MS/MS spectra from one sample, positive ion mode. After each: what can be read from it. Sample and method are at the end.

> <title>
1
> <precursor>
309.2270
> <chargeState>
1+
(117.091,1000)[C6H13O2+] (175.133,181)[C9H19O3+] (147.046,100) (177.056,58) (99.081,57)[C6H11O+] (245.073,46)
(137.061,41) (219.021,34) (207.068,34) (175.041,34) (251.109,34) (133.103,33)
(85.029,32) (275.205,32) (127.040,32) (178.052,31) (95.086,30) (270.803,29)
(133.067,28) (97.029,27) (114.962,24) (86.098,24)
-> C15H33O6+; most likely C15H32O6 as [M+H]+. No structure assigned. A better scan would help confirm this. RT = 2.8 min.
Candidates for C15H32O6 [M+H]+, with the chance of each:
PPG (5), CC(O)COC(C)COC(C)COC(C)COC(C)CO (0.20)
OCCCOCCCOCCCOCCCOCCCO (0.07)
CC(O)COCC(C)OC(C)COCC(C)OC(C)CO (0.03)
not listed (0.70)

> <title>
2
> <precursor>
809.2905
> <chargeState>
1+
(809.287,1000)[precursor] (647.247,256) (648.253,85) (127.040,76)[C6H7O3+] (207.067,67)[C14H9NO+•] (147.046,63)
(209.085,63)[C14H11NO+•] (205.088,55)[C15H11N+•] (249.022,55)[C6H10NaO9+] (167.070,54)[C9H11O3+] (149.061,51) (784.868,49)
(177.056,48) (245.913,48) (93.986,47) (330.952,46) (342.174,45)[C23H22N2O+•] (213.132,44)
(102.944,42)
-> C42H46N2NaO13+; most likely C42H46N2O13 as [M+Na]+. No structure assigned. This ion alone may not settle the call. RT = 2.9 min

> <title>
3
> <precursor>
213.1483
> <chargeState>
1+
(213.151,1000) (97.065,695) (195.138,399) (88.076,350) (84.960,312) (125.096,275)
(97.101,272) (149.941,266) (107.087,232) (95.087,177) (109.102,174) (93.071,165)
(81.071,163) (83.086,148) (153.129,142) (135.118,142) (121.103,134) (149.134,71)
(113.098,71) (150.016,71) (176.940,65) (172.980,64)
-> Precursor loses H2O to 195.138. Small ions: 125.096 C8H13O+, 97.101 C7H13+, 97.065 C6H9O+. No formula scored well. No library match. RT = 2.9 min

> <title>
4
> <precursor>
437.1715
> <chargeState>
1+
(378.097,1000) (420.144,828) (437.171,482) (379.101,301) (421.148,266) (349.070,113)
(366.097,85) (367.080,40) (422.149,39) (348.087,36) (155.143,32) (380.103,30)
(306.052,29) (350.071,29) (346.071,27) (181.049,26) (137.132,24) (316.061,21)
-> Precursor loses NH3 to 420.144, C3H9N to 378.097. No formula scored well. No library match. RT = 2.9 min

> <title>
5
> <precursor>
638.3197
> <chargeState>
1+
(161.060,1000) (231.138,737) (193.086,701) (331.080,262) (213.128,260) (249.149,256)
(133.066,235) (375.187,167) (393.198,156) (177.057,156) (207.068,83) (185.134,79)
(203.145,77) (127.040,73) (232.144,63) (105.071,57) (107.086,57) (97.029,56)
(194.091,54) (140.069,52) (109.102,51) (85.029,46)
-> Small ions: 107.086 C8H11+, 105.071 C8H9+. No formula scored well. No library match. RT = 2.9 min

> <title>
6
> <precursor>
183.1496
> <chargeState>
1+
(100.076,1000)[C5H10NO+ (loss of C5H9N)] (156.138,840)[C9H18NO+ (loss of HCN)] (84.960,241) (113.964,216) (183.149,119)[precursor] (157.142,108)
(83.049,102)[C5H7O+] (131.974,93) (85.065,77)[C5H9O+ (loss of C5H10N2)] (101.079,69) (143.997,61) (162.007,58)
(102.970,49) (159.969,49) (141.959,38) (84.081,33) (120.981,22)
-> C10H19N2O+; most likely C10H18N2O as [M+H]+. No structure assigned. A better scan would help confirm this. RT = 2.9 min

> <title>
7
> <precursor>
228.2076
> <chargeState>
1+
(156.139,1000)[C9H18NO+ (loss of C3H8N2)] (183.149,897)[C10H19N2O+ (loss of C2H7N)] (163.942,263) (170.083,158) (157.144,124) (184.155,123)
(228.212,111) (181.953,107) (158.998,54) (95.086,54)[C7H11+] (119.087,54) (84.960,49)
(81.070,46)[C6H9+] (197.079,39) (109.102,39) (147.118,39) (128.952,34) (146.963,34)
(81.035,34) (211.131,33) (136.877,33) (121.103,32)
-> Ion formula probably C12H26N3O+. A better scan would help confirm this. RT = 2.9 min

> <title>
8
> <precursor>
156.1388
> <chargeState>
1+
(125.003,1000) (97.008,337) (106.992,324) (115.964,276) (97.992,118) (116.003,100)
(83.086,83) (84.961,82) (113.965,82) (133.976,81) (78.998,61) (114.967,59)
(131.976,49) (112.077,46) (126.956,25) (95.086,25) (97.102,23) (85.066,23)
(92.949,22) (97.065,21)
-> The ion is C9H18NO+. May be an in-source fragment. Much of the strong signal is not assigned to this ion. RT = 2.9 min

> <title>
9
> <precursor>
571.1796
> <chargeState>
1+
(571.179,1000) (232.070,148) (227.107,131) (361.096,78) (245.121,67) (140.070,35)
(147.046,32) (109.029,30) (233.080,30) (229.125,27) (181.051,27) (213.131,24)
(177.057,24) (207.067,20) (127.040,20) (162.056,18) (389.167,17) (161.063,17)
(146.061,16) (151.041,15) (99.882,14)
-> The ion is C27H32NaO12+. A better scan would help confirm this. RT = 2.9 min

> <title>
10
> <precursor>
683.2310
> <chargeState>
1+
(458.154,1000)[C22H27NaO9+•] (683.230,908)[precursor] (459.160,487) (205.048,278)[C9H10NaO4+] (401.130,131)[C14H25O13+] (443.140,123)[C16H27O14+]
(115.088,106) (98.061,57) (245.082,56)[C14H13O4+] (445.152,54) (177.057,46) (217.050,46)[C12H9O4+]
(232.074,45) (305.102,45)[C16H17O6+] (127.040,43)[C6H7O3+] (207.068,42) (147.046,39) (249.077,39)
(85.029,37) (371.115,35) (273.077,35) (263.143,35)
-> C33H40NaO14+; most likely C33H40O14 as [M+Na]+. No structure assigned. RT = 3.0 min

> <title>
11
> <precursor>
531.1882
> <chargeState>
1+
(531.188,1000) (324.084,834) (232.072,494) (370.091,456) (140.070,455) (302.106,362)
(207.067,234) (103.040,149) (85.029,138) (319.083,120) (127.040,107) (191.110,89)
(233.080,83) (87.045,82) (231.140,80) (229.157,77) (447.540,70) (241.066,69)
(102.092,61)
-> Small ions: 103.040 C4H7O3+, 87.045 C4H7O2+. No formula scored well. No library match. RT = 2.8 min

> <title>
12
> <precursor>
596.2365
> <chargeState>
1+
(207.065,1000)[C11H11O4+] (161.060,494)[C10H9O2+] (175.039,322)[C10H7O3+] (193.086,268)[C11H13O3+] (208.072,124) (127.040,99)
(133.066,98) (119.050,75) (347.100,74) (147.045,69) (105.071,68)[C8H9+] (140.069,42)
(447.353,37) (191.072,34) (162.065,31) (247.136,28) (137.061,27) (181.051,26)
(91.055,25) (139.040,25) (167.071,24) (203.146,24)
-> Ion formula probably C28H38NO13+. This ion alone may not settle the call. RT = 3.0 min

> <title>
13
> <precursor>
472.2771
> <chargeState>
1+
(85.029,1000)[C4H5O2+] (102.091,661) (145.050,564)[C6H9O4+] (127.039,409)[C6H7O3+] (97.030,290) (175.039,195)[C10H7O3+]
(207.068,180)[C14H9NO+•] (191.146,139) (109.030,108) (163.061,107) (133.102,82)[C10H13+] (123.118,63)
(192.042,62) (147.046,54) (177.056,48) (91.040,38) (107.087,38) (89.060,36)
(193.050,36) (86.032,35) (128.043,34) (81.034,30)
-> Ion formula probably C20H42NO11+. RT = 2.9 min

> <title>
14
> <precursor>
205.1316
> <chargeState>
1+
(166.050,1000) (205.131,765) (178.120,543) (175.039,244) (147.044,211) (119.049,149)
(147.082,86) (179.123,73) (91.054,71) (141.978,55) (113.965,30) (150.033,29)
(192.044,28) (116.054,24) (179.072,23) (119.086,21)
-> Ion formula probably C10H18N2NaO+. Much of the strong signal is not assigned to this ion. RT = 2.9 min

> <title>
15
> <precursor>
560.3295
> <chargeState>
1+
(131.070,1000)[C6H11O3+] (127.039,176)[C6H7O3+] (85.029,160)[C4H5O2+] (140.070,144) (103.076,127) (89.061,101)[C4H9O2+]
(189.115,99) (381.256,96) (117.093,85) (145.051,62)[C6H9O4+] (132.075,47) (207.068,42)
(447.351,38) (231.141,32) (248.055,32) (103.039,32) (382.256,31) (150.056,31)
(97.029,30) (109.029,30) (133.087,30) (185.083,29)
-> Ion formula probably C24H50NO13+. RT = 2.8 min

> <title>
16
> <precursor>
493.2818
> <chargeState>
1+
(493.281,1000)[precursor] (209.081,590)[C11H13O4+] (265.086,342)[C17H13O3+] (149.060,207)[C9H9O2+] (155.118,202)[C8H15N2O+] (331.080,198)
(177.055,187)[C10H9O3+] (181.086,164)[C10H13O3+] (251.071,148)[C16H11O3+] (229.202,123)[C11H25N4O+] (464.257,119) (119.051,116)
(89.060,113) (98.097,105)[C6H12N+] (121.066,81) (153.093,78) (266.093,76)[C15H12N3O2+] (214.195,76)
(93.034,71)[C6H5O+] (112.113,70)[C7H14N+] (147.046,66) (100.077,64)[C5H10NO+]
-> Tentatively O=C1C2c3cc(ccc3OC2c2ccc(O)cc2)C2CC(O)=NCCCN1CCCCNCCCN2 or a related isomer (C28H36N4O4, [M+H]+). A better scan would help confirm this. RT = 2.9 min.
Candidates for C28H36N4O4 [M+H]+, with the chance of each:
O=C1C2c3cc(ccc3OC2c2ccc(O)cc2)C2CC(O)=NCCCN1CCCCNCCCN2 (0.30)
O=C1CC2NCCCCNCCCN(CCCN1)C(=O)C1c3cc2ccc3OC1c1ccc(O)cc1 (0.07)
O=C1CC2NCCCNCCCCN(CCCN1)C(=O)C=Cc1ccc(O)c(c1)Oc1ccc2cc1 (0.06)
O=C1CC2NCCCNCCCCN(CCCN1)C(=O)C1c3c(cccc32)OC1c1ccc(O)cc1 (0.05)
not listed (0.52)

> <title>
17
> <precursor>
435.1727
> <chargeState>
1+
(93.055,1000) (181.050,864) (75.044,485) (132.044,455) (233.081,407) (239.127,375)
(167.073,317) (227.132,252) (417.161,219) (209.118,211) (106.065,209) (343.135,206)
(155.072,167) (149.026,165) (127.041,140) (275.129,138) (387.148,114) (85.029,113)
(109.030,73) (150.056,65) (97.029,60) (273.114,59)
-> Precursor loses H2O to 417.161. Small ions: 106.065 C7H8N+, 93.055 C3H9O3+, 75.044 C3H7O2+. Candidate ion formulas, none certain: C22H25F2N2O5+ (97% of fragment height). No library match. RT = 2.8 min

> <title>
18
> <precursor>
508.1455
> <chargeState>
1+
(135.044,1000)[C8H7O2+] (223.060,989)[C11H11O5+] (302.102,879)[C16H16NO5+] (330.097,329)[C17H16NO6+] (224.108,281)[C15H14NO+] (194.045,207)[C9H8NO4+]
(224.064,166) (177.055,157)[C10H9O3+] (153.055,147)[C8H9O3+] (206.094,137)[C12H14O3+•] (181.088,132)[C13H11N+•] (279.091,105)
(136.049,90) (97.030,88) (109.030,83) (85.029,81)[C4H5O2+] (127.040,79) (195.068,78)
(192.080,74) (196.112,72)[C14H14N+] (81.034,67)[C5H5O+] (191.071,65)
-> Ion formula probably C23H26NO12+. RT = 2.9 min

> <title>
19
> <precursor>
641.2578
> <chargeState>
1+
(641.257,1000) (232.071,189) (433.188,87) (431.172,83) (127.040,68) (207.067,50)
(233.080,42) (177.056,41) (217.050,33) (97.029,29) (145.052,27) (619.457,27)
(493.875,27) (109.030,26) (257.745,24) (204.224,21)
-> Small ions: 127.040 C6H7O3+, 97.029 C5H5O2+. No formula scored well. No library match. RT = 2.9 min

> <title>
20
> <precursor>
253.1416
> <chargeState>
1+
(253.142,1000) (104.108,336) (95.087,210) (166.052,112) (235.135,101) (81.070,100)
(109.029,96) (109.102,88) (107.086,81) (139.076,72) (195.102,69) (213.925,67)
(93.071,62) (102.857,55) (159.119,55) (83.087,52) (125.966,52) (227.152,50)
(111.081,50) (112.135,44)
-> Ion formula probably C12H22NaO4+. A better scan would help confirm this. RT = 2.9 min

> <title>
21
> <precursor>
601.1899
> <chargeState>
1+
(601.189,1000)[precursor] (232.071,189)[C11H13NaO4+•] (391.100,120)[C17H20NaO9+] (233.077,68) (127.039,49)[C6H7O3+] (571.187,31)
(392.111,27)[C19H20O9+•] (85.029,24)[C4H5O2+] (181.053,23) (161.062,21) (217.051,20) (193.088,19)
(167.071,13)[C9H11O3+] (145.051,10) (570.180,10) (109.029,10)[C6H5O2+] (177.056,10) (192.080,9)
(133.067,9) (103.040,8)[C4H7O3+] (231.066,8)[C13H11O4+] (97.029,8)[C5H5O2+]
-> C28H34NaO13+; most likely C28H34O13 as [M+Na]+. No structure assigned. RT = 2.8 min.
Candidates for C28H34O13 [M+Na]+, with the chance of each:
COc1cc(C=CC(=O)OCC2OC(Oc3c(OC)cc(C=CCO)cc3OC)C(O)C(O)C2O)cc(OC)c1O (in silico) (0.21)
not listed (0.79)

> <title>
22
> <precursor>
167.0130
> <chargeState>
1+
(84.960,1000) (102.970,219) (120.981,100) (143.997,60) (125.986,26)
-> Reads as inorganic or metal-containing ion. RT = 2.8 min

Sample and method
Sample origin: Zea mays
MS platform: Q-Exactive
Preparation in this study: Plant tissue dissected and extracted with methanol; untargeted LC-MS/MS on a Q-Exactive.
This injection: material: corn plant tissue; treatment: untreated control; extract: methanol
Title: Corn-Bacillus Interaction V
